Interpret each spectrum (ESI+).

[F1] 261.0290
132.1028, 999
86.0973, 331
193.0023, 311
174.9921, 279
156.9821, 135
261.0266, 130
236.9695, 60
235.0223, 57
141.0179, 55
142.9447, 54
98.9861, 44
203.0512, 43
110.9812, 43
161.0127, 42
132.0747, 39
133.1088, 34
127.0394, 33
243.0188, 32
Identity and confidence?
No confident formula. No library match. RT 32 s.

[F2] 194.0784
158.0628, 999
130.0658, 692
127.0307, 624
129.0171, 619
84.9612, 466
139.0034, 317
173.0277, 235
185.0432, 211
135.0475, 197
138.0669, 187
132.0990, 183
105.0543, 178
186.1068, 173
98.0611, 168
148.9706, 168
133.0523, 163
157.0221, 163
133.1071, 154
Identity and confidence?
By mass alone: 98.0611 C5H8NO+. No confident formula. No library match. RT 37 s.

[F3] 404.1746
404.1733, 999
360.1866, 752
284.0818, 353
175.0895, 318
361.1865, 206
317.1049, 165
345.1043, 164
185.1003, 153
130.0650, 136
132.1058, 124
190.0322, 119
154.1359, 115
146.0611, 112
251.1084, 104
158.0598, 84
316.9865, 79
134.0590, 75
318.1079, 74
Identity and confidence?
Neutral losses: CO2 to 360.1866, C3H9N to 345.1043. No confident formula. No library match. RT 39 s.

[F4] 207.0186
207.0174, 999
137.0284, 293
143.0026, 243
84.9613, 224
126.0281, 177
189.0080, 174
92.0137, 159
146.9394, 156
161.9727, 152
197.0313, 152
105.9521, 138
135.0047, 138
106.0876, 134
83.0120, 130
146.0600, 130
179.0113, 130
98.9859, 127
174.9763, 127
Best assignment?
Neutral losses: H2O to 189.0080, CH2O2 + H2O to 143.0026. No confident formula. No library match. RT 42 s.

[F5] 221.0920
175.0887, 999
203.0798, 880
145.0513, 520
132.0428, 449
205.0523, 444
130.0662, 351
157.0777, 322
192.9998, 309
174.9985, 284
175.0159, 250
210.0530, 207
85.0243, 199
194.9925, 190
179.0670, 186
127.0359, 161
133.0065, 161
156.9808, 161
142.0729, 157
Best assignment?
Neutral losses: CH2O2 to 175.0887, CH2O2 + H2O to 157.0777. By mass alone: 130.0662 C9H8N+. Often a marker: 130.0662 (indole methylene); isomers are possible. No confident formula. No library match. RT 45 s.

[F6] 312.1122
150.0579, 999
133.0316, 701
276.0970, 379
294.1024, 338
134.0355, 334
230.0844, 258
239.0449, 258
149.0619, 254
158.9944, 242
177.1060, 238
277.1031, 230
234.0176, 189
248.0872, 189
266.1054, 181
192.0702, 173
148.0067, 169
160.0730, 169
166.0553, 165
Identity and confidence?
Neutral losses: H2O to 294.1024, C6H10O4 to 166.0553. No confident formula. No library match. RT 48 s.

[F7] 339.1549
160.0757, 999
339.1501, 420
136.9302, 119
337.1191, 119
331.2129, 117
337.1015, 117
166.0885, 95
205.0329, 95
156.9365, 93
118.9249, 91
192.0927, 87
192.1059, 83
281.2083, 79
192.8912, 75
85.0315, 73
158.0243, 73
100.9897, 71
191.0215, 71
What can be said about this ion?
Best ion formula, uncertain: C16H23N2O6+. A better scan would help confirm this. RT 76 s.
Annotated peaks: 160.0757: C10H10NO+

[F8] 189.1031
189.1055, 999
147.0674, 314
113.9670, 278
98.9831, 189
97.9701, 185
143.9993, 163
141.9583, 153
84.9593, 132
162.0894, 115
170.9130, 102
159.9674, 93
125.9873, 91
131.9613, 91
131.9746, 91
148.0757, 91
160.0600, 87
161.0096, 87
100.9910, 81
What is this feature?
By mass alone: 147.0674 C7H7N4+. No confident formula. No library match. RT 87 s.

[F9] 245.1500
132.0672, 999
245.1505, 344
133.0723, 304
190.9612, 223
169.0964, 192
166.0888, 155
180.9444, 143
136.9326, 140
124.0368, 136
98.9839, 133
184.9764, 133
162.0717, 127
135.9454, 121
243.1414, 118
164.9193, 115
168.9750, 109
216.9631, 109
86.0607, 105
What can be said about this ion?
By mass alone: 86.0607 C4H8NO+. No confident formula. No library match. RT 90 s.

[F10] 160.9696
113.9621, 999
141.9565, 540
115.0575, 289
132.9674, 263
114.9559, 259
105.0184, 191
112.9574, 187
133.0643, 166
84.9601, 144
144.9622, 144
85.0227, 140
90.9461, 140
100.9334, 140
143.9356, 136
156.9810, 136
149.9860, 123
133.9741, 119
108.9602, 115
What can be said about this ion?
Reads as inorganic or metal-containing ion. RT 94 s.

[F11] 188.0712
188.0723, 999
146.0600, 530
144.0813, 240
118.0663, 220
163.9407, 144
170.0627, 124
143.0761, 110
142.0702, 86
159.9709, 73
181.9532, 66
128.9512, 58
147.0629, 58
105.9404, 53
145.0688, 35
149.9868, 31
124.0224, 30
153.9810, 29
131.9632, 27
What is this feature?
Best ion formula, uncertain: C11H10NO2+. RT 166 s.
Annotated peaks: 188.0723: C11H10NO2+ (precursor); 146.0600: C9H8NO+ (loss of C2H2O); 144.0813: C10H10N+ (loss of CO2); 118.0663: C8H8N+ (loss of C3H2O2)

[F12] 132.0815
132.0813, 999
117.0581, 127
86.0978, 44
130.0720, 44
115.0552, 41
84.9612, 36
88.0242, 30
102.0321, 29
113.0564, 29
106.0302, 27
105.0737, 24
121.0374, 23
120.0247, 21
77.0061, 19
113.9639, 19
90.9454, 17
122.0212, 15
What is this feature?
Neutral losses: NH3 to 115.0552. By mass alone: 115.0552 C9H7+. No confident formula. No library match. RT 171 s.

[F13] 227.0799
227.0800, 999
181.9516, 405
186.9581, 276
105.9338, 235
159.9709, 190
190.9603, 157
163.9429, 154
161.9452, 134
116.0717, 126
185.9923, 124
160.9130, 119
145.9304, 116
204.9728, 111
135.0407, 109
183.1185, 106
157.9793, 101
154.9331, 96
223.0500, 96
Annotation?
By mass alone: 116.0717 C5H10NO2+. No confident formula. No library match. RT 172 s.

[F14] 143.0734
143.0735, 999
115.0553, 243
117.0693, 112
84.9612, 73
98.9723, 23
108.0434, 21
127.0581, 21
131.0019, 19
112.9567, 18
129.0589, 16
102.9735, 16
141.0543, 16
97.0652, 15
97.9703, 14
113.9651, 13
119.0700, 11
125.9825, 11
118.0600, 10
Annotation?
By mass alone: 115.0553 C9H7+. No confident formula. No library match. RT 176 s.

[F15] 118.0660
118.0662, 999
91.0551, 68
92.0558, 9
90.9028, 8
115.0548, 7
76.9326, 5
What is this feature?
Neutral losses: HCN to 91.0551. By mass alone: 91.0551 C7H7+. Often a marker: 91.0551 (benzyl or tropylium); isomers are possible. No confident formula. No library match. RT 177 s.

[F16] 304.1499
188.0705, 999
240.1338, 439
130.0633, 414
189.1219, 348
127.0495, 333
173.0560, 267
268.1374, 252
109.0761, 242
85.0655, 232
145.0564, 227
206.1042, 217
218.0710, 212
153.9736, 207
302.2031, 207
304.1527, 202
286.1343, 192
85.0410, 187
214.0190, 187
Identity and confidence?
Best ion formula, uncertain: C12H22N3O6+. A better scan would help confirm this. RT 179 s.

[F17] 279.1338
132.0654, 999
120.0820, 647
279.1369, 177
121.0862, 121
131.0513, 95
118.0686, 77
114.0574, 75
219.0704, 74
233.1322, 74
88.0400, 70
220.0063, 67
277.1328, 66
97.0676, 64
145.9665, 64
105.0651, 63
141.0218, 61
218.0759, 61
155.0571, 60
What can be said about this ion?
[M+H]+ of C14H18N2O4; probably NC(Cc1ccccc1)C(=O)N1CC(O)CC1C(=O)O or a near isomer. Likely class: Carboxylic acids and derivatives. RT 180 s.
Annotated peaks: 132.0654: C5H10NO3+; 120.0820: C8H10N+; 88.0400: C3H6NO2+
Ranked candidates for C14H18N2O4 [M+H]+: NC(Cc1ccccc1)C(=O)N1CC(O)CC1C(=O)O (70%); something else (30%)

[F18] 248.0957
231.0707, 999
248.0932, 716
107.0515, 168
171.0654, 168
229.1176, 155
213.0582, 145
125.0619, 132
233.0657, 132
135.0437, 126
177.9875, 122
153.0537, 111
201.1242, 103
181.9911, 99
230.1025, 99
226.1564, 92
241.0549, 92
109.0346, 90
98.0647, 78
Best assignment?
Neutral losses: NH3 to 231.0707. No confident formula. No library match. RT 185 s.

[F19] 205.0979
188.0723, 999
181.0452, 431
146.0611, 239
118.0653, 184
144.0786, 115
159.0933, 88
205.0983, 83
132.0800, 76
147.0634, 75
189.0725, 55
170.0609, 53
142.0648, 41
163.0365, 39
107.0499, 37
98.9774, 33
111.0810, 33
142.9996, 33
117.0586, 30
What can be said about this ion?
Likely Tryptophan, NC(Cc1c[nH]c2ccccc12)C(=O)O (C11H12N2O2, [M+H]+). A better scan would help confirm this. RT 188 s.
Annotated peaks: 205.0983: C11H13N2O2+ (precursor); 188.0723: C11H10NO2+ (loss of NH3); 170.0609: C11H8NO+ (loss of H2O + NH3); 159.0933: C10H11N2+ tryptophan immonium; 146.0611: C9H8NO+ (loss of C2H5NO); 118.0653: C8H8N+ (loss of C3H5NO2)
Ranked candidates for C11H12N2O2 [M+H]+: Tryptophan, NC(Cc1c[nH]c2ccccc12)C(=O)O (78%); something else (22%)

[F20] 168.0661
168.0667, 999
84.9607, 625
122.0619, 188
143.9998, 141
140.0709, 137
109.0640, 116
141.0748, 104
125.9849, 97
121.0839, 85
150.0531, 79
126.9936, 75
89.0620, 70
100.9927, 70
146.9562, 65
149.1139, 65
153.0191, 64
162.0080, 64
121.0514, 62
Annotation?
Neutral losses: CH2O2 to 122.0619. By mass alone: 121.0514 C5H5N4+. No confident formula. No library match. RT 189 s.

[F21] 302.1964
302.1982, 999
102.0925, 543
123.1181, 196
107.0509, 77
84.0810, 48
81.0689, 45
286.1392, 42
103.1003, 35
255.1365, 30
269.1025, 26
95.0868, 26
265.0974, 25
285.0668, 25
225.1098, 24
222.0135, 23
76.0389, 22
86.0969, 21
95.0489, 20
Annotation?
C15H28NO5+; most likely C15H27NO5 as [M+H]+. No structure assigned. RT 189 s.
Annotated peaks: 302.1982: C15H28NO5+ (precursor); 123.1181: C9H15+; 102.0925: C5H12NO+; 95.0868: C7H11+; 84.0810: C5H10N+
Ranked candidates for C15H27NO5 [M+H]+: CC1(C)CC(OC(=O)CCC(=O)O)CC(C)(C)N1CCO (22%); CCON1C(C)(C)CC(OC(=O)CCC(=O)O)CC1(C)C (5%); something else (73%)

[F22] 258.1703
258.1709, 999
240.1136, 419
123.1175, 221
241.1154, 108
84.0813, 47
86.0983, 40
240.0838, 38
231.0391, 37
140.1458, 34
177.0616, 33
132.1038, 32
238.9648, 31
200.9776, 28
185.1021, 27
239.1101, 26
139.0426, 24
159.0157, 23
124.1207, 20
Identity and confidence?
By mass alone: 123.1175 C9H15+, 84.0813 C5H10N+. No confident formula. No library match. RT 193 s.

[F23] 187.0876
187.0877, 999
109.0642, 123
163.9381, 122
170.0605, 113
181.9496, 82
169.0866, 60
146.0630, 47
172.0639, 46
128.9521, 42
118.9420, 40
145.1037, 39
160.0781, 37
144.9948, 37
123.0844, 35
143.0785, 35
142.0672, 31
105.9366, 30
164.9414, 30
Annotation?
Neutral losses: HCN to 160.0781, CH3NO to 142.0672. No confident formula. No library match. RT 197 s.

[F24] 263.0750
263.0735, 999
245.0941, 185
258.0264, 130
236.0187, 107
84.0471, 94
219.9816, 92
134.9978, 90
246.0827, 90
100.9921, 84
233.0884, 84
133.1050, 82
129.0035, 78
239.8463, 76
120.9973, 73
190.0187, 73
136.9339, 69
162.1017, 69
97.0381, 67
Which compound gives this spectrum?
No confident formula. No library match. RT 201 s.

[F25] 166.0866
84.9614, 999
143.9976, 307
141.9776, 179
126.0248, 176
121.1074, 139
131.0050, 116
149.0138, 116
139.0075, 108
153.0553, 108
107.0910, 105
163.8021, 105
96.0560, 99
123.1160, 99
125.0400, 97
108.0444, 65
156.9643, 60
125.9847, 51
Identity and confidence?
Best ion formula, uncertain: C9H12NO2+. A better scan would help confirm this. Some main peaks are unassigned, so the spectrum may be mixed. RT 201 s.

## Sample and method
Organism or sample type: Mus musculus
Acquired on: maXis 4G
Preparation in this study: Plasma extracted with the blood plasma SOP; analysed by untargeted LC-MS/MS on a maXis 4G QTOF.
Sample: group: germ-free mouse
Study: Nobel twin study blood plasma
MassIVE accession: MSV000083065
